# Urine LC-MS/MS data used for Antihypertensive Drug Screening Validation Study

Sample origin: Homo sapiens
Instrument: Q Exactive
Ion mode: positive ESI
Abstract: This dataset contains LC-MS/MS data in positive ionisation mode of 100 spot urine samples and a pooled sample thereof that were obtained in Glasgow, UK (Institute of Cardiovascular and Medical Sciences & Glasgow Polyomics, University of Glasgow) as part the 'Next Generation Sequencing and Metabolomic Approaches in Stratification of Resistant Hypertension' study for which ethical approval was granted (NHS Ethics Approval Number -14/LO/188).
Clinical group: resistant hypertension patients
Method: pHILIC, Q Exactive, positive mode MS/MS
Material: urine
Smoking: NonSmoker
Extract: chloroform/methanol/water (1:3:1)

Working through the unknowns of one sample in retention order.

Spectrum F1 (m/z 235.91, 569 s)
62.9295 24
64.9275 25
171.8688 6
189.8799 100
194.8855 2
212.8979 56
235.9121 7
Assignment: Likely inorganic or metal-containing ion.

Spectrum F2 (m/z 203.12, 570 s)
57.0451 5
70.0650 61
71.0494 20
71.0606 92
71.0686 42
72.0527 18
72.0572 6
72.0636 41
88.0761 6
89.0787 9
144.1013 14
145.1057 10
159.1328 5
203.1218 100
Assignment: Low-mass fragments fit 88.0761 C4H10NO+, 71.0606 C3H7N2+, 71.0494 C4H7O+, 70.0650 C4H8N+, 57.0451 C2H5N2+. Commonly read as 70.0650 (proline immonium), though other structures fit.

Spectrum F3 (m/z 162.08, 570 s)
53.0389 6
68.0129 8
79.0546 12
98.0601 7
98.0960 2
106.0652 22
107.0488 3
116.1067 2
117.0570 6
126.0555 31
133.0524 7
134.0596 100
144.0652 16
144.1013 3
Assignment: Low-mass fragments fit 106.0652 C7H8N+, 53.0389 C4H5+.
